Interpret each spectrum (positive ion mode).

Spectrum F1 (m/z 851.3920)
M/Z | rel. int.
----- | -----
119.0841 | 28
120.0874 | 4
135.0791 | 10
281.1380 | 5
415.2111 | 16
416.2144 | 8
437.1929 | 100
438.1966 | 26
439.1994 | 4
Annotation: Tentative composition C48H60NaO12+. A better scan would help confirm this. Observed at 8.8 min.
Assigned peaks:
119.0841: C9H11+
135.0791: C9H11O+
415.2111: C17H35O11+

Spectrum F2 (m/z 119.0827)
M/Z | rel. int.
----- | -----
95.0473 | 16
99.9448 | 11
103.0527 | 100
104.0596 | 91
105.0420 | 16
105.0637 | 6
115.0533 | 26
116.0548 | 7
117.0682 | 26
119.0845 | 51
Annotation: Tentative composition C9H11+. Much of the strong signal is not assigned to this ion. Observed at 8.8 min.

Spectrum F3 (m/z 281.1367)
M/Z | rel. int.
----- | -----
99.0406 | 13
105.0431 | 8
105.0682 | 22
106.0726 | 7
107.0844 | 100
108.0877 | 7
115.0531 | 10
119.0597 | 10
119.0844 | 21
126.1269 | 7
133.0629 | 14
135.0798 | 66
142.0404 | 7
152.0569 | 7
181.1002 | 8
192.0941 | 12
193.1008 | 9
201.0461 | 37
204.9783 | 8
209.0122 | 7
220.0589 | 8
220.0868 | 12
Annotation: C15H21O5+; most likely C15H20O5 as [M+H]+. No structure assigned. Observed at 8.9 min.
Assigned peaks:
105.0682: C8H9+
107.0844: C8H11+
115.0531: C9H7+
119.0844: C9H11+
133.0629: C9H9O+
135.0798: C9H11O+
181.1002: C14H13+

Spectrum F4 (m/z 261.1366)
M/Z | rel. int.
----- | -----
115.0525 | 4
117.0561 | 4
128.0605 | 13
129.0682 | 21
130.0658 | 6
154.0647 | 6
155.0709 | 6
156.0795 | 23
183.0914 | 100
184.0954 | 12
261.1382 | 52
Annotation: Fragments with one fitting formula: 156.0795 C11H10N+, 154.0647 C11H8N+, 129.0682 C10H9+. No confident formula. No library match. Observed at 9.0 min.

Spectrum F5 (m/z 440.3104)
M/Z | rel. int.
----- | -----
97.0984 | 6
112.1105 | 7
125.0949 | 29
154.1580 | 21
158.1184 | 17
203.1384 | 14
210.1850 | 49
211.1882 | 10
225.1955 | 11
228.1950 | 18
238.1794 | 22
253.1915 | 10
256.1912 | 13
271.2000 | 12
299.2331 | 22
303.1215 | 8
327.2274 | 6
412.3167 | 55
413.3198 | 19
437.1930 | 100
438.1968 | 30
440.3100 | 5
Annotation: Fragments with one fitting formula: 154.1580 C10H20N+, 112.1105 C7H14N+. No confident formula. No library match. Observed at 9.1 min.

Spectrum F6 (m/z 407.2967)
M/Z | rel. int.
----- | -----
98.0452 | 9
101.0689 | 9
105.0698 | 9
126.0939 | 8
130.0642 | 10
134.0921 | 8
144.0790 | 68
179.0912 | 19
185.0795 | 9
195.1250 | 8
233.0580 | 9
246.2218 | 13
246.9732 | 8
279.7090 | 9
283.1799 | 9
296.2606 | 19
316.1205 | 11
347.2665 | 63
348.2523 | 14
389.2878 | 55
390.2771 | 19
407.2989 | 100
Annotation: Fragments with one fitting formula: 144.0790 C10H10N+, 130.0642 C9H8N+, 105.0698 C8H9+. Often a marker: 130.0642 (indole methylene); isomers are possible. No confident formula. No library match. Observed at 9.2 min.

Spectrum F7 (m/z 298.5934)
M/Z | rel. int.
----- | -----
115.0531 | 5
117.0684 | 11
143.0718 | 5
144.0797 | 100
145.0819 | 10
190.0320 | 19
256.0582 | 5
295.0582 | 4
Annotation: No confident formula. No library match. Observed at 9.2 min.

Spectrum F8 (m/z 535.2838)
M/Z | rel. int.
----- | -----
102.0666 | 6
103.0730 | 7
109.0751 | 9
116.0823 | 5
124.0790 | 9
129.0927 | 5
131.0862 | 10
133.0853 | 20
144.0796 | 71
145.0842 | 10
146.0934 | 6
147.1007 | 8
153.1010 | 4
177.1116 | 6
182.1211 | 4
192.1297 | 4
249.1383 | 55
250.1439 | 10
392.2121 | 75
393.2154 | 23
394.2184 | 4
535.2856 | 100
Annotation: Fragments with one fitting formula: 153.1010 C8H13N2O+, 147.1007 C7H15O3+, 144.0796 C10H10N+, 133.0853 C6H13O3+, 109.0751 C6H9N2+. Often a marker: 133.0853 (polyethylene glycol unit); isomers are possible. No confident formula. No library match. Observed at 9.2 min.

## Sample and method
Species: Xenorhabdus
Mass spectrometer: impact
Preparation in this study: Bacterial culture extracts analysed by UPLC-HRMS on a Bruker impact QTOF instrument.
Project: Xenorhabdus Photorhabdus GoetheUni
Accession: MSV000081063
